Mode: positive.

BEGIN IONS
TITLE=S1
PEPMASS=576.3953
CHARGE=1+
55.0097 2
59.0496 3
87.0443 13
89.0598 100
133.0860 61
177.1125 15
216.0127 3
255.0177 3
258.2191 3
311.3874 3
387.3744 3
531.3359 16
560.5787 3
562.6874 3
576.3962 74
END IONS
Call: Ion C26H58NO12+, likely [M+NH4]+ of C26H54O12; structure open. Likely class: Organooxygen compounds. Elutes at 225 s.
Peak formulas, by exact mass: 87.0443: C4H7O2+ | 89.0598: C4H9O2+ | 531.3359: C24H51O12+ loss of C2H7N | 576.3962: C26H58NO12+ precursor
Possible structures for C26H54O12 [M+NH4]+ (probability): 0.20 CCCCOCCOCCOCCOCCOCCOCCOCCOCCOCCOCCOCCO | 0.04 CC(C)(C)OCCOCCOCCOCCOCCOCCOCCOCCOCCOCCOCCO (in silico) | 0.76 something else

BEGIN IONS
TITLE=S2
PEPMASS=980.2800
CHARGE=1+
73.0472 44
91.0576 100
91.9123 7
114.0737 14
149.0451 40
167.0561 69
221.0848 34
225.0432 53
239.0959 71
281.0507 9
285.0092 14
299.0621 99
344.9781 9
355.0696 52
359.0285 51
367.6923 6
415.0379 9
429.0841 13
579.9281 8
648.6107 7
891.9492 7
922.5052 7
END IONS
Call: Likely siloxane background ion. Elutes at 688 s.

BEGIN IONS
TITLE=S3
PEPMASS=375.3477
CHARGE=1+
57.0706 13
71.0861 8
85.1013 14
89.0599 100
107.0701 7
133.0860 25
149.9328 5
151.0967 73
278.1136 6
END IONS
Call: [M+H]+ of C22H46O4; a weak lead is 2-[2-(2-hexadecoxyethoxy)ethoxy]ethanol, CCCCCCCCCCCCCCCCOCCOCCOCCO or something close to it. Likely class: Organooxygen compounds. Elutes at 641 s.
Peak formulas, by exact mass: 57.0706: C4H9+ | 71.0861: C5H11+ | 85.1013: C6H13+ | 107.0701: C4H11O3+ | 151.0967: C6H15O4+
Possible structures for C22H46O4 [M+H]+ (probability): 0.70 2-[2-(2-hexadecoxyethoxy)ethoxy]ethanol, CCCCCCCCCCCCCCCCOCCOCCOCCO | 0.30 something else

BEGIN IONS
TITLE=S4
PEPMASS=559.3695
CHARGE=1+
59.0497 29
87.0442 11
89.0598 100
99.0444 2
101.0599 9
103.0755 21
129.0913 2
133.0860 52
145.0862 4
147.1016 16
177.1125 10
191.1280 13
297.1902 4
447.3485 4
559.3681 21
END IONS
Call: Ion C26H55O12+, likely [M+H]+ of C26H54O12; structure open. Likely class: Organooxygen compounds. Elutes at 268 s.
Peak formulas, by exact mass: 59.0497: C3H7O+ | 87.0442: C4H7O2+ | 89.0598: C4H9O2+ | 101.0599: C5H9O2+ | 103.0755: C5H11O2+ | 147.1016: C7H15O3+ | 191.1280: C9H19O4+ | 559.3681: C26H55O12+ precursor

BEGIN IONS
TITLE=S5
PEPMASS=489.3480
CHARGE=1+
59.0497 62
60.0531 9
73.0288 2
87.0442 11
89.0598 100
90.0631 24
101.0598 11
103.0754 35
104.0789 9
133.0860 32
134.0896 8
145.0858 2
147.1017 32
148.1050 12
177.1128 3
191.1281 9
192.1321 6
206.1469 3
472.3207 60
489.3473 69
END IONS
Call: Ion C22H50NO10+, likely [M+NH4]+ of C22H46O10; structure open. Likely class: Organooxygen compounds. What was isolated is the M+1 isotope of that ion. Elutes at 252 s.

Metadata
Organisms in the study include: Phaeomoniella chlamydospora, Phaeoacremonium aleophilum, Eutypa lata
MS platform: Q Exactive
Material: fungal culture extract
Dataset: Fungal Siderophores
Repository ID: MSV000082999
